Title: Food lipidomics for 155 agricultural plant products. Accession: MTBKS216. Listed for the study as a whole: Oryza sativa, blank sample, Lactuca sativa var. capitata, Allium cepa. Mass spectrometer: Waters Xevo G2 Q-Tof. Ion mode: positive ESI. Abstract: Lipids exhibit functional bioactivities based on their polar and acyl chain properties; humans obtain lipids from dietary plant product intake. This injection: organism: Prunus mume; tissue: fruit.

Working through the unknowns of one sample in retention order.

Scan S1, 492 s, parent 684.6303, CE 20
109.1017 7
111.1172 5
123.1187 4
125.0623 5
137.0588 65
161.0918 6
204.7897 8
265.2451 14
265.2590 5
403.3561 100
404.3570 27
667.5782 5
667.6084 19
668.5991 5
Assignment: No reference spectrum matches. No confident formula. Mass differences fit NH3 to 667.6084. Low-mass fragments fit 161.0918 C6H13N2O3+, 109.1017 C8H13+.

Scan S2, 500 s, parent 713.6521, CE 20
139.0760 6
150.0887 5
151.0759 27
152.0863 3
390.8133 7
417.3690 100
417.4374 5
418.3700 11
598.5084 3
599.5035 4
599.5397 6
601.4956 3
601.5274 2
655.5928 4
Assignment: Composition C46H85N2O3+; not identified further. Another ion of the same compound would help confirm this.

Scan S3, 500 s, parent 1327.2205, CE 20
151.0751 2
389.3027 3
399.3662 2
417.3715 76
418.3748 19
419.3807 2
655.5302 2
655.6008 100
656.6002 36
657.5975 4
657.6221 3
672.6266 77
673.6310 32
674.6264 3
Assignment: Composition C88H160NO6+; not identified further. Another ion of the same compound would help confirm this. Much of the strong signal is not assigned to this ion.

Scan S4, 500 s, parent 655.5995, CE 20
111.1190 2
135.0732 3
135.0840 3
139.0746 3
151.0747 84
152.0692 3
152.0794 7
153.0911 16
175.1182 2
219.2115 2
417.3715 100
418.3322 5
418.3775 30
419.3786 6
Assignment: [M+H]+ of C44H78O3; a weak lead is CCCCCCCCCCCCCCCC(=O)Oc1cc2c(c(C)c1C)OC(C)(CCCC(C)CCCC(C)CCCC(C)C)CC2 or something close to it.
Candidates for C44H78O3 [M+H]+, with the chance of each: CCCCCCCCCCCCCCCC(=O)Oc1cc2c(c(C)c1C)OC(C)(CCCC(C)CCCC(C)CCCC(C)C)CC2 0.28; CCCCCCCCCCCCCCCC(=O)Oc1cc2c(c(C)c1C)OC(C)C(CCCC(C)CCCC(C)CCCC(C)C)C2 0.18; CCCCCCCCCCCCCCCCC1(C)CCc2cc(OC(=O)CCCCCCCCCCCCCCC)c(C)c(C)c2O1 (in silico) 0.04; CCCCCCCCCCCCCCCC(=O)Oc1cc(C)c2c(c1C)CCC(C)(CCCC(C)CCCC(C)CCCC(C)C)O2 (in silico) 0.03; other 0.47
Peak assignments: 151.0747 C9H11O2+; 153.0911 C9H13O2+; 417.3715 C28H49O2+

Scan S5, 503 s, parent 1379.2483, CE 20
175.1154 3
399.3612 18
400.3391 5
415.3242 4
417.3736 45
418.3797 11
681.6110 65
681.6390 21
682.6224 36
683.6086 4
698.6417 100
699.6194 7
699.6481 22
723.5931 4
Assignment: Composition C92H164NO6+; not identified further. Another ion of the same compound would help confirm this. Much of the strong signal is not assigned to this ion.

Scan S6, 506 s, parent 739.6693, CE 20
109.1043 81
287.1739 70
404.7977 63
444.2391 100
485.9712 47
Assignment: Best ion formula, uncertain: C48H87N2O3+. Another ion of the same compound would help confirm this. Much of the strong signal is not assigned to this ion.

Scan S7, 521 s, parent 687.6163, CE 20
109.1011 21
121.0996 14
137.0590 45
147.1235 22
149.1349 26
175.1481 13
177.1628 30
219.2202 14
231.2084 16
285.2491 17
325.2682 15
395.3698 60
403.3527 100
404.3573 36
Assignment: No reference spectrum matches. No confident formula. Low-mass fragments fit 147.1235 C5H15N4O+, 109.1011 C8H13+.

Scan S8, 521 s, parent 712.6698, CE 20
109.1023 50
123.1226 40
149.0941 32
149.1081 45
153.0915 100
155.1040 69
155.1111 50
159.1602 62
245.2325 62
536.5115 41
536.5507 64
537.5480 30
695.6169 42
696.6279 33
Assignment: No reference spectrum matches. No confident formula. Low-mass fragments fit 159.1602 C7H19N4+, 153.0915 C9H13O2+.

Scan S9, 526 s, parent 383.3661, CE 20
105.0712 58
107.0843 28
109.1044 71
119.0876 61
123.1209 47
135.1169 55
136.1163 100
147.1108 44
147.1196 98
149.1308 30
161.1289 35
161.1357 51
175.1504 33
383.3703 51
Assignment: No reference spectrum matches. No confident formula. Low-mass fragments fit 135.1169 C10H15+.

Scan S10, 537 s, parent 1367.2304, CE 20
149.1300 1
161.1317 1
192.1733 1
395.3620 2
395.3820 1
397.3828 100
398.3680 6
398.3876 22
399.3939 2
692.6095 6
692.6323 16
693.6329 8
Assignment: [2M+NH4]+ of C47H78O2; a weak lead is CCCCCC=CCC=CCC=CCCCCC(=O)OC1CCC2(C)C(=CCC3C2CCC2(C)C(C(C)CCC(CC)C(C)C)CCC32)C1 or something close to it. Class: Steroids and steroid derivatives. Another ion of the same compound would help confirm this.
Peak assignments: 397.3828 C29H49+

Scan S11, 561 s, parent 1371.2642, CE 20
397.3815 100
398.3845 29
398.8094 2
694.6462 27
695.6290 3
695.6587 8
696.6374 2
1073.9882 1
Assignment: [2M+NH4]+ of C47H80O2; probably SE 29:1/18:2, CCCCCC=CCC=CCCCCCCCC(=O)OC1CCC2(C)C(=CCC3C2CCC2(C)C(C(C)CCC(CC)C(C)C)CCC32)C1 or a near isomer. Class: Steroids and steroid derivatives. Another ion of the same compound would help confirm this.
Peak assignments: 397.3815 C29H49+

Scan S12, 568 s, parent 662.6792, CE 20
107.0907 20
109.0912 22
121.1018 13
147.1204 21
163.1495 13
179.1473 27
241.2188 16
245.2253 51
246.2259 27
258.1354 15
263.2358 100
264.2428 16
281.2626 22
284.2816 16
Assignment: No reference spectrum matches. Formula candidates: C44H88NO2+, score 0.39. Low-mass fragments fit 121.1018 C9H13+.
